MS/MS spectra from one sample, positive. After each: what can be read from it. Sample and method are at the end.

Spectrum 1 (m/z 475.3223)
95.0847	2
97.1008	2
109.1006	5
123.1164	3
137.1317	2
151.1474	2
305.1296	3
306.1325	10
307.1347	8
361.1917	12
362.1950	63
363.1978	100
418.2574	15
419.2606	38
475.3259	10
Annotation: Losses from the precursor: C4H8 to 419.2606. By mass alone: 109.1006 C8H13+. Elutes at 37.5 min.

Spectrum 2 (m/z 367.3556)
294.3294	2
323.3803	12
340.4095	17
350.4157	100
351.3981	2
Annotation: Likely formula C24H46O2 ([M+H]+, ion C24H47O2+). Some main peaks are unassigned, so the spectrum may be mixed. Elutes at 37.6 min.

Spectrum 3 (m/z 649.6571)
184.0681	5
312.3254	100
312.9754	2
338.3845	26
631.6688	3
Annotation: Ion formula probably C42H85N2O2+. This scan alone may not settle the call. Elutes at 37.7 min.

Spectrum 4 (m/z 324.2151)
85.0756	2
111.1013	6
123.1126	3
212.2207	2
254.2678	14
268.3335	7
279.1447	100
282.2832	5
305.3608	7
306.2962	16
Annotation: Ion formula C18H30NO4+; adduct and structure open. Elutes at 37.7 min.

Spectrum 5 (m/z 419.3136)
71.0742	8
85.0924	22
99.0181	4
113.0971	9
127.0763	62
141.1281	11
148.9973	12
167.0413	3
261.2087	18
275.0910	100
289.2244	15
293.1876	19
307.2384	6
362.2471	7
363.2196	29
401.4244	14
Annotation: Ion formula C26H43O4+; adduct and structure open. This scan alone may not settle the call. Some main peaks are unassigned, so the spectrum may be mixed. Elutes at 38.0 min.

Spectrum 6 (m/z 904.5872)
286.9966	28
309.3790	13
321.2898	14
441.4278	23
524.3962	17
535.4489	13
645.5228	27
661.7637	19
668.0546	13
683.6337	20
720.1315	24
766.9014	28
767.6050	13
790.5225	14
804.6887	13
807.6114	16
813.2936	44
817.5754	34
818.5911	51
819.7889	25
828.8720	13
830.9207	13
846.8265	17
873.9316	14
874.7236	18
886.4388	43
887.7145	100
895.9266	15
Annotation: Losses from the precursor: C3H2O3 to 818.5911. Ion formula probably C47H87NO13P+. Some main peaks are unassigned, so the spectrum may be mixed. Elutes at 38.0 min.

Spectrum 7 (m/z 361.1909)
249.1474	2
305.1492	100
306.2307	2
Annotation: Ion formula probably C21H30O3P+. This scan alone may not settle the call. Some main peaks are unassigned, so the spectrum may be mixed. Elutes at 38.1 min.

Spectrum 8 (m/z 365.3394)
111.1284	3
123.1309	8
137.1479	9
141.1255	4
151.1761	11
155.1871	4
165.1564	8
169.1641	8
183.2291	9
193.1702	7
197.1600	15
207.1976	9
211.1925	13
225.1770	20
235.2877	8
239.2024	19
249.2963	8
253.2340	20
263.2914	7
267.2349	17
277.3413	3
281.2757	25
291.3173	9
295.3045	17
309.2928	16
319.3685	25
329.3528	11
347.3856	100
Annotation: Ion formula C24H45O2+; adduct and structure open. This scan alone may not settle the call. Some main peaks are unassigned, so the spectrum may be mixed. Elutes at 38.2 min.

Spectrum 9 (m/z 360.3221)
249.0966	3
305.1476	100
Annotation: Ion formula C22H43NNaO+; adduct and structure open. Another ion of the same compound would help confirm this. Some main peaks are unassigned, so the spectrum may be mixed. Elutes at 38.3 min.

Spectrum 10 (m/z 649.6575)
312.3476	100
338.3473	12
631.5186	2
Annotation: Ion formula probably C42H85N2O2+. This scan alone may not settle the call. Elutes at 38.7 min.

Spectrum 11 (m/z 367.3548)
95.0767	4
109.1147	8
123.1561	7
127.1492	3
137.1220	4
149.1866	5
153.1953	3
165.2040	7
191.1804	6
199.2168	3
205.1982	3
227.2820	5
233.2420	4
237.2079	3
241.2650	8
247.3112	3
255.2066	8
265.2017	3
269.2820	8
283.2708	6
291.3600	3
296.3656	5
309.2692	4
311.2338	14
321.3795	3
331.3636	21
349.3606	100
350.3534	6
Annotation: Ion formula probably C24H47O2+. Some main peaks are unassigned, so the spectrum may be mixed. Elutes at 38.7 min.

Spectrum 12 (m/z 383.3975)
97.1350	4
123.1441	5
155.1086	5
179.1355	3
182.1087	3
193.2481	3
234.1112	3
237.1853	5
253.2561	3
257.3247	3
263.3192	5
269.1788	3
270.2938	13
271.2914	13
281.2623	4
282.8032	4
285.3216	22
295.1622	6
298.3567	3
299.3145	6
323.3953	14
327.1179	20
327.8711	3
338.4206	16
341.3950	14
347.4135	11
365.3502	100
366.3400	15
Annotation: Ion formula C24H51N2O+; adduct and structure open. This scan alone may not settle the call. Some main peaks are unassigned, so the spectrum may be mixed. Elutes at 38.7 min.

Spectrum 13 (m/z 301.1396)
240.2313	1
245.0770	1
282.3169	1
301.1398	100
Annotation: Losses from the precursor: C4H8 to 245.0770. Ion formula probably C16H22NaO4+. This scan alone may not settle the call. Elutes at 38.7 min.

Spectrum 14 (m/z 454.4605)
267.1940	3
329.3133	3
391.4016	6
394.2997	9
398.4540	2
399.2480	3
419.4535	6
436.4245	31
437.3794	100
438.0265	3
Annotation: Ion formula probably C29H60NO2+. This scan alone may not settle the call. Some main peaks are unassigned, so the spectrum may be mixed. Elutes at 38.8 min.

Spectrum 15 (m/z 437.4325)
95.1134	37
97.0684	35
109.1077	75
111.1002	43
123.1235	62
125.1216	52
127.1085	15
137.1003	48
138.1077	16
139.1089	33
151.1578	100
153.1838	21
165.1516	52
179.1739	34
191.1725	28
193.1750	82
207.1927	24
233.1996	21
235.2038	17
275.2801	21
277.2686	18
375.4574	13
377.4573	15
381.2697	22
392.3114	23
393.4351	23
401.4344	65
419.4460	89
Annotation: Ion formula C29H57O2+; adduct and structure open. This scan alone may not settle the call. Some main peaks are unassigned, so the spectrum may be mixed. Elutes at 38.9 min.

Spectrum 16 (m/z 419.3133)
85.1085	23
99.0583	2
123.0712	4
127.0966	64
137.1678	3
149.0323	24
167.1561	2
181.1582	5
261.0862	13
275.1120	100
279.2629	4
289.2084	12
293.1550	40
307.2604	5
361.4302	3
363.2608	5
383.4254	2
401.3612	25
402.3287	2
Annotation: Ion formula C26H43O4+; adduct and structure open. This scan alone may not settle the call. Some main peaks are unassigned, so the spectrum may be mixed. Elutes at 39.0 min.

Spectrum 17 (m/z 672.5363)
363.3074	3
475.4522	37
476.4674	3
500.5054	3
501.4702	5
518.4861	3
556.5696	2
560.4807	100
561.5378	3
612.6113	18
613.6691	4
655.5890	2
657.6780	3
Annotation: Ion formula probably C38H74NO8+. This scan alone may not settle the call. Elutes at 39.2 min.

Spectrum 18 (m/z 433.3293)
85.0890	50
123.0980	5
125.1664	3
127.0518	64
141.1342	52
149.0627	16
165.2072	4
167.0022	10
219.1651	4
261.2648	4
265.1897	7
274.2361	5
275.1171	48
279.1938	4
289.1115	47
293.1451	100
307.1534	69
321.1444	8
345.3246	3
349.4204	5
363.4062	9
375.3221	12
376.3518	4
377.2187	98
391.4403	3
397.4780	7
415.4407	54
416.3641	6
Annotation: Ion formula probably C27H45O4+. This scan alone may not settle the call. Some main peaks are unassigned, so the spectrum may be mixed. Elutes at 39.3 min.

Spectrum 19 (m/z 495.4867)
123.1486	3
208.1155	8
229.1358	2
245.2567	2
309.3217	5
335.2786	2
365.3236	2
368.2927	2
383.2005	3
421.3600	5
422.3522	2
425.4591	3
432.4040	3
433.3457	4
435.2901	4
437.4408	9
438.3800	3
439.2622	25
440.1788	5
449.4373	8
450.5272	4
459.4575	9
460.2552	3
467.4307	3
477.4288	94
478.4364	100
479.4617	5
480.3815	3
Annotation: Ion formula C31H63N2O2+; adduct and structure open. This scan alone may not settle the call. Some main peaks are unassigned, so the spectrum may be mixed. Elutes at 39.4 min.

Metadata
Organism: Homo sapiens
Instrument: LTQ Orbitrap Velos
Extract: MPLEx chloroform phase (lipids)
Time: 0 h
Material: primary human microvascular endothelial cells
Treatment: mock infection
Method: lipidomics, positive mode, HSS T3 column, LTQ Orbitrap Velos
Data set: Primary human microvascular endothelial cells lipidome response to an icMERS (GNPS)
Tags: omics, lipidomics, MERS-CoV
